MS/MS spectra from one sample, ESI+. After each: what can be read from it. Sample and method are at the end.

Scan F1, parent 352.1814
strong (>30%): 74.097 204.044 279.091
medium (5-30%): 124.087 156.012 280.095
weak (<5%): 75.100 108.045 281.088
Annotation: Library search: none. No formula scored well. Small ions: 124.087 C6H10N3+, 74.097 C4H12N+. tR 135 s.

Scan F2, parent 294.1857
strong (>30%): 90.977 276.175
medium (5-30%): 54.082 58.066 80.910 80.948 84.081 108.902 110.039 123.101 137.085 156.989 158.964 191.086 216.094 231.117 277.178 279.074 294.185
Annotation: C20H24NO+; most likely C20H23NO as [M+H]+. No structure assigned. Much of the strong signal is not assigned to this ion. tR 172 s.

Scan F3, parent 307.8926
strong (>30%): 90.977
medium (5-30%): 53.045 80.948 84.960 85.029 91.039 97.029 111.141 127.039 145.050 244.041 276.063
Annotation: Likely inorganic or metal-containing ion. A better scan would help confirm this. (p = 0.78). tR 15 s.

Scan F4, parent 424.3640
strong (>30%): 89.060 133.086 239.149 [C10H23O6+]
medium (5-30%): 65.056 69.047 72.978 77.910 106.942 179.922 189.185 [C11H25O2+] 195.123 [C8H19O5+] 240.152 267.166 290.847 321.085 417.817
Annotation: [M+NH4]+ of C22H46O6; a weak lead is Laureth-5, CCCCCCCCCCCCOCCOCCOCCOCCOCCO or something close to it. Class: Organooxygen compounds. (p = 0.67). tR 456 s.
Candidates for C22H46O6 [M+NH4]+, with the chance of each: Laureth-5, CCCCCCCCCCCCOCCOCCOCCOCCOCCO, p=0.67 | CCCCCCCCCCC(C)OCCOCCOCCOCCOCCO, p=0.06 | not listed, p=0.27

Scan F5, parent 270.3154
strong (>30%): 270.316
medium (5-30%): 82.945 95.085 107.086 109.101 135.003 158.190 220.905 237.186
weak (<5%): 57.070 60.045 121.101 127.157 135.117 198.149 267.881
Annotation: Tentative composition C18H40N+. A better scan would help confirm this. tR 284 s.

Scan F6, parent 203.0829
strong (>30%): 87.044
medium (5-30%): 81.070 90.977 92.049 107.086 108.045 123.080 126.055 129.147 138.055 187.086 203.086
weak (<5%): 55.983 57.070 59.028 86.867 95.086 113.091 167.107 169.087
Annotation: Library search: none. No formula scored well. Small ions: 123.080 C8H11O+, 108.045 C6H6NO+, 107.086 C8H11+, 87.044 C4H7O2+, 81.070 C6H9+. tR 215 s.

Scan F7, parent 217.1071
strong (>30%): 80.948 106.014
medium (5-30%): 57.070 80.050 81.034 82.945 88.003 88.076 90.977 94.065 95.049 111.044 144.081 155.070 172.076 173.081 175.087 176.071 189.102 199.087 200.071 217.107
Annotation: Tentative composition C10H17O5+. This spectrum alone may not be enough to confirm it. Much of the strong signal is not assigned to this ion. tR 251 s.

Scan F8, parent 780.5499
strong (>30%): 86.097 [C5H12N+] 146.982 [C2H5NaO4P+] 184.073
medium (5-30%): 57.070 [C4H9+] 67.055 [C5H7+] 81.070 [C6H9+] 95.086 [C7H11+]
weak (<5%): 69.070 71.073 83.086 98.973 107.086 [C8H11+] 121.101 123.117 127.042 177.088 182.816 451.511 514.164 559.070 607.157 634.355
Annotation: Tentative composition C42H80NNaO8P+. Class: Glycerophospholipids. (p = 0.88). tR 493 s.

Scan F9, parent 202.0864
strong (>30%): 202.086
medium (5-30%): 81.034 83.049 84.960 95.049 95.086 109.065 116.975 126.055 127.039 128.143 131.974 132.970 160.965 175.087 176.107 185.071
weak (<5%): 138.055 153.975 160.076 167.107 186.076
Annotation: Tentative composition C12H12NO2+. This spectrum alone may not be enough to confirm it. tR 52 s.

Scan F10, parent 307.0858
strong (>30%): 124.087 [C6H10N3+ from *Nc1nc(C)cc(C)n1] 204.044 [C6H10N3O3S+] 307.086 [C13H15N4O3S+ precursor]
medium (5-30%): 65.039 [C5H5+] 93.034 [C6H5O+] 120.044 [C7H6NO+ from *c1ccc(NC=O)cc1] 123.079 [C6H9N3+•] 136.039 [C7H6NO2+] 138.055 [C7H8NO2+] 148.051 [C7H6N3O+] 184.007 [C7H6NO3S+ from *S(=O)(=O)c1ccc(NC=O)cc1] 241.108 [C13H13N4O+ (loss of H2O2S)]
weak (<5%): 55.917 57.070 [C4H9+] 65.000 74.097 174.873 208.868 242.112 244.134 260.130 290.139
Annotation: [M+H]+ of C13H14N4O3S, probably Cc1cc(C)nc(NS(=O)(=O)c2ccc(NC=O)cc2)n1. Class: Benzene and substituted derivatives. (p = 0.72). tR 136 s.
Candidates for C13H14N4O3S [M+H]+, with the chance of each: Cc1cc(C)nc(NS(=O)(=O)c2ccc(NC=O)cc2)n1, p=0.72 | not listed, p=0.28

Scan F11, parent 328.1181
strong (>30%): 300.087 [C16H14NO5+ (loss of C2H4)]
medium (5-30%): 282.077 [C16H12NO4+ (loss of C2H6O)] 284.092 [C16H14NO4+ (loss of C2H4O)] 301.090 302.103 [C16H16NO5+ (loss of C2H2)]
weak (<5%): 299.074
Annotation: C18H18NO5+; most likely C18H17NO5 as [M+H]+. No structure assigned. A better scan would help confirm this. (p = 0.87). tR 221 s.

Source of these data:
MS platform: Q Exactive
Sample: method: pooled QC mix; run type: pooled QC
